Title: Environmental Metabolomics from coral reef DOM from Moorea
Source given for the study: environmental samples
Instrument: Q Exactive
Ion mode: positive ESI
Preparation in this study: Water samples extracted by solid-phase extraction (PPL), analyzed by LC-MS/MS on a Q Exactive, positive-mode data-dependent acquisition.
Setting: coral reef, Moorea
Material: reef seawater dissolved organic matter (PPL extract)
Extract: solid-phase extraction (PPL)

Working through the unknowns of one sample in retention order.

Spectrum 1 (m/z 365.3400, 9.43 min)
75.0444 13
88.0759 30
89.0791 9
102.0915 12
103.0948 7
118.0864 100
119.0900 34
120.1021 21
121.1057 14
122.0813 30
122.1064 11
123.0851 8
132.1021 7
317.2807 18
Low-mass fragments fit 132.1021 C6H14NO2+, 122.0813 C4H12NO3+, 120.1021 C5H14NO2+, 118.0864 C5H12NO2+, 102.0915 C5H12NO+, 88.0759 C4H10NO+, 75.0444 C3H7O2+. No confident formula. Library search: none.

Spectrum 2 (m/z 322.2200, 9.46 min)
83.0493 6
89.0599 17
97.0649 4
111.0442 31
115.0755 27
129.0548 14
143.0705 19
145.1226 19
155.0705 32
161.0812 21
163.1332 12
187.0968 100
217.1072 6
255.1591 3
Low-mass fragments fit 115.0755 C6H11O2+, 111.0442 C6H7O2+, 89.0599 C4H9O2+, 83.0493 C5H7O+. Commonly read as 89.0599 (polyethylene glycol unit), though other structures fit. No confident formula. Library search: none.

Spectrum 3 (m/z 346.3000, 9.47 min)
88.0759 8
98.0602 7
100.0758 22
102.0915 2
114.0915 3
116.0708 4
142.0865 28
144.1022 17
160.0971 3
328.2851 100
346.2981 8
Low-mass fragments fit 144.1022 C7H14NO2+, 142.0865 C7H12NO2+, 100.0758 C5H10NO+, 98.0602 C5H8NO+, 88.0759 C4H10NO+. No confident formula. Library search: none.

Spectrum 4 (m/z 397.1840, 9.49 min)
75.0444 3 C3H7O2+
81.0701 2 C6H9+
85.1013 2 C6H13+
95.0857 2 C7H11+
98.9844 2
107.0856 1 C8H11+
109.1012 2 C8H13+
115.0756 9 C6H11O2+
133.1013 1 C10H13+
223.0943 2 C10H16NaO4+
283.1153 29 C12H20NaO6+
337.1626 12 C16H26NaO6+ (loss of C2H4O2)
379.3130 2
397.1841 100 C18H30NaO8+ precursor
Tentatively bis(4-acetyloxybutan-2-yl) hexanedioate, CC(=O)OCCC(C)OC(=O)CCCCC(=O)OC(C)CCOC(C)=O or a related isomer (C18H30O8, [M+Na]+). (p = 0.50)

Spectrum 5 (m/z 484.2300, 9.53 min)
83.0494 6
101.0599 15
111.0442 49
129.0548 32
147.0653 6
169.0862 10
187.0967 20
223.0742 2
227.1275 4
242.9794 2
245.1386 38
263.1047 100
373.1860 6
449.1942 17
Low-mass fragments fit 169.0862 C9H13O3+, 147.0653 C6H11O4+, 129.0548 C6H9O3+, 111.0442 C6H7O2+, 101.0599 C5H9O2+, 83.0494 C5H7O+. No confident formula. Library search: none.

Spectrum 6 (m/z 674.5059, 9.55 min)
87.0441 2
89.0599 12 C4H9O2+
97.0648 2
99.0807 5 C6H11O+
101.0963 3
115.0756 13 C6H11O2+
117.0912 100 C6H13O2+
133.0862 8 C6H13O3+
175.1332 36 C9H19O3+
177.1124 2
233.1752 12 C12H25O4+
291.2163 3
362.3268 3
447.3471 7
Likely PPG (11), CC(O)COC(C)COC(C)COC(C)COC(C)COC(C)COC(C)COC(C)COC(C)COC(C)COC(C)CO (C33H68O12, [M+NH4]+). Likely class: Organooxygen compounds. (p = 0.70).
Ranked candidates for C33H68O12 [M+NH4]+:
  PPG (11), CC(O)COC(C)COC(C)COC(C)COC(C)COC(C)COC(C)COC(C)COC(C)COC(C)COC(C)CO (70%)
  other (30%)

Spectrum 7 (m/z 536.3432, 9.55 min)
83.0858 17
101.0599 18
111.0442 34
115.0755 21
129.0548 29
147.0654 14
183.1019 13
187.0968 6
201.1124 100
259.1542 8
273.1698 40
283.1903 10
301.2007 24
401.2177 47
Candidate ion formulas, none certain: C26H50NO10+ 0.75. Under C26H50NO10+: assigned ions: 301.2007 C16H29O5+, 283.1903 C16H27O4+, 273.1698 C14H25O5+, 259.1542 C13H23O5+, 201.1124 C10H17O4+, 187.0968 C9H15O4+, 183.1019 C10H15O3+, 147.0654 C6H11O4+, 129.0548 C6H9O3+, 115.0755 C6H11O2+, 111.0442 C6H7O2+, 101.0599 C5H9O2+, 83.0858 C6H11+. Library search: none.

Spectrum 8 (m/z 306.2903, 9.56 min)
81.0700 1 C6H9+
83.0858 1 C6H11+
95.0857 2 C7H11+
100.1122 1 C6H14N+
109.1014 1 C8H13+
125.1074 7 C7H13N2+
129.0912 1
188.1001 1
207.1859 1 C13H23N2+ (loss of C6H13N)
224.0743 5
224.2125 2 C13H26N3+ (loss of C6H10)
261.2214 1
265.1621 1
306.2901 100 C19H36N3+ precursor
Likely 1,2,3-tricyclohexylguanidine, C1CCC(N=C(NC2CCCCC2)NC2CCCCC2)CC1 (C19H35N3, [M+H]+). (p = 0.72)
